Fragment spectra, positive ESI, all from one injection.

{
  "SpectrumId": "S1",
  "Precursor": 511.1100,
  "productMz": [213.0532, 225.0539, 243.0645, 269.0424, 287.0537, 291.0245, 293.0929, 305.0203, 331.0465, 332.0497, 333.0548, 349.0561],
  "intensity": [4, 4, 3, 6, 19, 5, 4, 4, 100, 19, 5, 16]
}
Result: Neutral losses: C6H10O5 to 349.0561, C6H12O6 to 331.0465. No confident formula. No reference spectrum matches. RT = 31 s

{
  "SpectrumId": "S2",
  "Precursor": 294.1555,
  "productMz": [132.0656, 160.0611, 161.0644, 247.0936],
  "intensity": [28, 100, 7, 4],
  "label": ["C5H10NO3+", "C6H10NO4+", "", ""]
}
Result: Ion C12H24NO7+, likely [M+H]+ of C12H23NO7; structure open. Likely class: Carboxylic acids and derivatives. RT = 33 s

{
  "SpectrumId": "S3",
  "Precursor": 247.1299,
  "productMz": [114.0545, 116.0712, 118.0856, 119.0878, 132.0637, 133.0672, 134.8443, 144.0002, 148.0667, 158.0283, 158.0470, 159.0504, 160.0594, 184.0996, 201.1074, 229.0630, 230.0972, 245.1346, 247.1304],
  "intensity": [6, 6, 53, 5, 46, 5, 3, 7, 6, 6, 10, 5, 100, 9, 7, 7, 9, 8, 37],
  "label": ["C5H8NO2+", "C5H10NO2+", "C5H12NO2+", "", "C5H10NO3+", "", "", "", "", "", "", "", "C6H10NO4+", "", "", "", "", "", "C10H19N2O5+ precursor"]
}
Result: Composition C10H19N2O5+; not identified further. Likely class: Carboxylic acids and derivatives. A better scan would help confirm this. RT = 33 s

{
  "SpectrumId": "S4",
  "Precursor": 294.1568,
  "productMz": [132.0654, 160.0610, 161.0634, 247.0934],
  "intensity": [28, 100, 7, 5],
  "label": ["C5H10NO3+", "C6H10NO4+", "", ""]
}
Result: Ion C12H24NO7+, likely [M+H]+ of C12H23NO7; structure open. Likely class: Carboxylic acids and derivatives. RT = 33 s

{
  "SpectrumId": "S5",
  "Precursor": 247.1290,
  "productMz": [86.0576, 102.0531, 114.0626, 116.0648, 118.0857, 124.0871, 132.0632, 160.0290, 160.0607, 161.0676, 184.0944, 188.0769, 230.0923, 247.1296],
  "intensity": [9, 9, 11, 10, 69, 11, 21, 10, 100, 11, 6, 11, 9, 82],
  "label": ["", "C4H8NO2+", "", "", "C5H12NO2+", "", "", "", "C6H10NO4+", "", "", "", "", "C10H19N2O5+ precursor"]
}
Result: Composition C10H19N2O5+; not identified further. Likely class: Carboxylic acids and derivatives. A better scan would help confirm this. RT = 34 s

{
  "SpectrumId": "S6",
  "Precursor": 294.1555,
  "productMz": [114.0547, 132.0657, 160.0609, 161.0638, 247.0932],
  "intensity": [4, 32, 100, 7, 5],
  "label": ["", "C5H10NO3+", "C6H10NO4+", "", ""]
}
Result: Ion C12H24NO7+, likely [M+H]+ of C12H23NO7; structure open. RT = 35 s

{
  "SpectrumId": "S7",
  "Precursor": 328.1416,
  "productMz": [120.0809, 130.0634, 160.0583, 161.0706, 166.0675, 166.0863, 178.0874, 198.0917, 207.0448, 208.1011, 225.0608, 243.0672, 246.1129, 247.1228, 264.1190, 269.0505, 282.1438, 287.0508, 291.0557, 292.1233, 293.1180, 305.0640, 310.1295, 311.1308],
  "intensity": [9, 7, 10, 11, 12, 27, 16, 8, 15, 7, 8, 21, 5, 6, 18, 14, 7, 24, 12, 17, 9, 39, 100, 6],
  "label": ["C8H10N+", "C9H8N+", "", "", "", "C9H12NO2+", "C10H12NO2+", "C13H12NO+", "", "", "", "C14H11O4+", "C14H16NO3+", "", "", "", "", "", "", "", "", "", "C15H20NO6+", ""]
}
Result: Ion formula probably C15H22NO7+. RT = 39 s.
Candidates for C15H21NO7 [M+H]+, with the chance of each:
O=CC(NC(Cc1ccccc1)C(=O)O)C(O)C(O)C(O)CO: 11%
none of these: 89%

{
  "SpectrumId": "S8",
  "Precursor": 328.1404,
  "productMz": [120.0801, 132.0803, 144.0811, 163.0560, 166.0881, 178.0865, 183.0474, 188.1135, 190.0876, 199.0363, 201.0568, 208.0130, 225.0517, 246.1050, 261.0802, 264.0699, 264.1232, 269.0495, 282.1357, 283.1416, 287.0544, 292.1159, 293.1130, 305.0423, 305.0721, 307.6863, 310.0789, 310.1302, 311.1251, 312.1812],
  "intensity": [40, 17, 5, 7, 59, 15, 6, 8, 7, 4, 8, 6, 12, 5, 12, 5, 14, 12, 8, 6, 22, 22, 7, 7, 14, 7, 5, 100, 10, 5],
  "label": ["C8H10N+", "C9H10N+", "C10H10N+", "C13H7+", "C9H12NO2+", "C10H12NO2+", "", "", "C11H12NO2+", "", "C12H9O3+", "", "", "", "", "", "C14H18NO4+", "", "C14H20NO5+", "", "", "C15H18NO5+", "", "", "", "", "", "C15H20NO6+", "", ""]
}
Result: Ion C15H22NO7+, likely [M+H]+ of C15H21NO7; structure open. Likely class: Carboxylic acids and derivatives. RT = 40 s

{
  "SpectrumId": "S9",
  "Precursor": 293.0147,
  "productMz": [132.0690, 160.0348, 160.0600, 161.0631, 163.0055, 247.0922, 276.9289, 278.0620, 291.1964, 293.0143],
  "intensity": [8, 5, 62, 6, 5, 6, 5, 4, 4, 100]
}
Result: Likely sulfamethizole, Cc1nnc(NS(=O)(=O)c2ccc(N)cc2)s1 (C9H10N4O2S2, [M+Na]+). Likely class: Benzene and substituted derivatives. This ion alone may not settle the call. RT = 147 s

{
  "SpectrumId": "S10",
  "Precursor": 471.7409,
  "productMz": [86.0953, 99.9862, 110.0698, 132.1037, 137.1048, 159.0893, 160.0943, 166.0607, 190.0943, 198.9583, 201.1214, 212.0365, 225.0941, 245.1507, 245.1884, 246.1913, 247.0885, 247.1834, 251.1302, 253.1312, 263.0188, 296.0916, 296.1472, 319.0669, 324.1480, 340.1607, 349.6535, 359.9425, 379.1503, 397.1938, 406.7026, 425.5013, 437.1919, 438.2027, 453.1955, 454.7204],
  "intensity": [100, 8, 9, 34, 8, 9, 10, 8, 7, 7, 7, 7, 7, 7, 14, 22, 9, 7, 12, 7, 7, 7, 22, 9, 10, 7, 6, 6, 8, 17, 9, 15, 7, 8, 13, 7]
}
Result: By mass alone: 132.1037 C6H14NO2+, 86.0953 C5H12N+. No confident formula. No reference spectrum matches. RT = 159 s

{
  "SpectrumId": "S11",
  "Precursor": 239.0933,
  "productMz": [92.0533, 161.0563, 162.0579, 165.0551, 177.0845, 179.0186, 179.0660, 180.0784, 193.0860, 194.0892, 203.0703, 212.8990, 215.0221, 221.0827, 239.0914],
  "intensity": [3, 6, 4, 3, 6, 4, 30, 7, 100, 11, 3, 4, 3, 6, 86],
  "label": ["", "", "", "", "", "", "", "", "C11H13O3+", "", "", "", "", "C12H13O4+", "C12H15O5+ precursor"]
}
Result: Ion C12H15O5+, likely [M+H]+ of C12H14O5; structure open. A better scan would help confirm this. RT = 162 s.
Candidates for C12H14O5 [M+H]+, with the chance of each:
3-carboxy-4-methyl-5-propylene-2-furanpropanoic acid, CC=Cc1oc(CCC(=O)O)c(C(=O)O)c1C: 32%
3,4-dimethyl-5-carboxyethyl-2-furanacrylic acid, Cc1c(C=CC(=O)O)oc(CCC(=O)O)c1C: 13%
CC1=CC(=O)C(CC(=O)O)(CC(=O)O)C(C)=C1: 3%
CC1=CC=C(C)C(CC(=O)O)(CC(=O)O)C1=O: 3%
none of these: 49%

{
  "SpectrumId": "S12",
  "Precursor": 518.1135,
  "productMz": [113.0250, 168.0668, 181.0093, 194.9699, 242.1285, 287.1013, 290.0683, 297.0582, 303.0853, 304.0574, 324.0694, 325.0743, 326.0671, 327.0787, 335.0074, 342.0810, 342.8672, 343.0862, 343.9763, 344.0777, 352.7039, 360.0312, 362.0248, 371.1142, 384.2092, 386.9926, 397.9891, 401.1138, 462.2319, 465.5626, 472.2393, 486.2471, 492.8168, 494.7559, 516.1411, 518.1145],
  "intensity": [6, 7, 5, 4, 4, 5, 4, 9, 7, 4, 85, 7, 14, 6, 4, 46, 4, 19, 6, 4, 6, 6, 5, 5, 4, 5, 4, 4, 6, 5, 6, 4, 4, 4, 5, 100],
  "label": ["", "", "", "", "", "", "", "", "", "", "", "", "", "", "", "C18H14ClFN3O+", "", "", "", "", "", "", "C17H10ClFNO5+", "", "", "", "", "", "", "", "", "", "", "", "", "C24H22ClFN3O7+ precursor"]
}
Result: Ion formula probably C24H22ClFN3O7+. RT = 169 s.
Candidates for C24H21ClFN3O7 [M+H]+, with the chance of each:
1-hydroxymidazolam beta-glucuronide, O=C(O)C1OC(OCc2ncc3n2-c2ccc(Cl)cc2C(c2ccccc2F)=NC3)C(O)C(O)C1O: 32%
4-hydroxymidazolam beta-glucuronide, Cc1ncc2n1-c1ccc(Cl)cc1C(c1ccccc1F)=NC2OC1OC(C(=O)O)C(O)C(O)C1O: 13%
O=C(O)C1OC(OCc2cnc3n2-c2ccc(Cl)cc2C(c2ccccc2F)=NC3)C(O)C(O)C1O: 9%
none of these: 46%

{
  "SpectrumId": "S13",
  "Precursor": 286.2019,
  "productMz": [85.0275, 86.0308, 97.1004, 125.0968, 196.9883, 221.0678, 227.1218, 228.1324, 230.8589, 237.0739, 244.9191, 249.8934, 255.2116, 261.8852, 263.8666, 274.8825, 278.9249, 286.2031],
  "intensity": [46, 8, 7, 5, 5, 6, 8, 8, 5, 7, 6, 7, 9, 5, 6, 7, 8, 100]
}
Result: Composition C15H28NO4+; not identified further. RT = 171 s

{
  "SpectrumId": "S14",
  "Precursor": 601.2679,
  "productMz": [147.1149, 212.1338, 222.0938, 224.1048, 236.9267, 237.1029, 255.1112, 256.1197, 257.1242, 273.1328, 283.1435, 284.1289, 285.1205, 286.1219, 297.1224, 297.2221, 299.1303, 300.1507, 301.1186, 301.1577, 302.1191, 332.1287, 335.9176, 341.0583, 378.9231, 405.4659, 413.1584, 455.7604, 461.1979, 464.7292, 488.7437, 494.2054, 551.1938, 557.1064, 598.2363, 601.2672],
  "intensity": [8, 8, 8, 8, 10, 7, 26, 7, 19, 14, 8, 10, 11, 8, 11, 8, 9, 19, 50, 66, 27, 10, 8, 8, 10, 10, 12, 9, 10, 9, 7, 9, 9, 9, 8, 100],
  "label": ["", "", "C15H12NO+", "", "", "C15H13N2O+", "", "C12H18NO5+", "C10H17N4O4+", "", "", "C17H18NO3+", "", "", "", "C21H29O+", "", "C20H18N3+", "C16H17N2O4+", "", "C20H16NO2+", "C21H18NO3+", "", "", "", "", "", "", "", "", "", "C30H28N3O4+", "", "", "", "C33H37N4O7+ precursor"]
}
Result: Ion formula probably C33H37N4O7+. A better scan would help confirm this. RT = 172 s

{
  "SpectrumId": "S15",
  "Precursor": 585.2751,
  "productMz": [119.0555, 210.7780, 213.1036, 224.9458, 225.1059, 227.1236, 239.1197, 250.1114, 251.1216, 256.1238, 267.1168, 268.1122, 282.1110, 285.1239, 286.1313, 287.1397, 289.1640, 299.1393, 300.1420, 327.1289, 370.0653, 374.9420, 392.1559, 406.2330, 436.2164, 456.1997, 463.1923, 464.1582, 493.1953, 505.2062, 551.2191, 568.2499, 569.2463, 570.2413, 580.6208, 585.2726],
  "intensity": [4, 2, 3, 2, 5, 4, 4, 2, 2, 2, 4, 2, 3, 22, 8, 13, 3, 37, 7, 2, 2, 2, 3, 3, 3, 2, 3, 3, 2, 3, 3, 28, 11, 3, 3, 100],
  "label": ["", "", "C13H13N2O+", "", "C7H17N2O6+", "C7H19N2O6+", "C15H15N2O+", "", "C9H19N2O6+", "", "C21H15+", "C20H14N+", "", "C16H17N2O3+", "", "", "", "C17H19N2O3+", "", "C13H19N4O6+", "", "", "", "", "", "", "", "", "", "", "", "C33H34N3O6+", "C32H33N4O6+", "", "", "C33H37N4O6+ precursor"]
}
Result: Ion formula probably C33H37N4O6+. A better scan would help confirm this. RT = 175 s.
Candidates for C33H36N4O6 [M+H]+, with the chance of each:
C=CC1=C(C)C(=O)NC1=Cc1[nH]c(Cc2[nH]c(C=C3NC(=O)C(C)=C3C=C)c(C)c2CCC(=O)O)c(CCC(=O)O)c1C: 6%
C=Cc1c(O)[nH]c(=Cc2[nH]c(Cc3[nH]c(C=c4[nH]c(O)c(C=C)c4=C)c(C)c3CCC(=O)O)c(CCC(=O)O)c2C)c1=C: 5%
C=Cc1c(Cc2[nH]c(C=c3[nH]c(O)c(CCC(=O)O)c3=C)c(C)c2C=C)[nH]c(C=c2[nH]c(O)c(CCC(=O)O)c2=C)c1C: 3%
none of these: 86%

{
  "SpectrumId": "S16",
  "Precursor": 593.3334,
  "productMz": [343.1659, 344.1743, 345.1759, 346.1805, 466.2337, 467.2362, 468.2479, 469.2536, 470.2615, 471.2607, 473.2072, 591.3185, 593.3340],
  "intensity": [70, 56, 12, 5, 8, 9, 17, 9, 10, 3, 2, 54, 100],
  "label": ["", "C22H22N3O+", "", "", "", "C30H31N2O3+", "", "", "C26H36N3O5+", "", "", "", "C33H45N4O6+ precursor"]
}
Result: Ion C33H45N4O6+, likely [M+H]+ of C33H44N4O6; structure open. Likely class: Tetrapyrroles and derivatives. RT = 182 s.
Candidates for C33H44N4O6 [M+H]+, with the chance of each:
CCC1=C(C)C(=O)NC1CC1=NC(=Cc2[nH]c(CC3NC(=O)C(CC)C3C)c(C)c2CCC(=O)O)C(CCC(=O)O)=C1C (in silico): 12%
CCC=C(C)C(Cc1[nH]c(C=C2N=C(CC3NC(=O)C(C)=C3CC)C(C)=C2CCC(=O)O)c(CCC(=O)O)c1C)NC=O: 4%
none of these: 84%

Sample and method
Sample origin: Homo sapiens
Acquired on: maXis
Preparation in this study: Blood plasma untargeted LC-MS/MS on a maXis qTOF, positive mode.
Material: blood plasma
Treatment: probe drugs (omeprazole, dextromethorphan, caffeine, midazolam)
Time: 480 min after dosing
Method: LC-MS/MS positive mode maXis
Clinical group: before antibiotics
Dataset: INN - Drug Metabolism Blood
MassIVE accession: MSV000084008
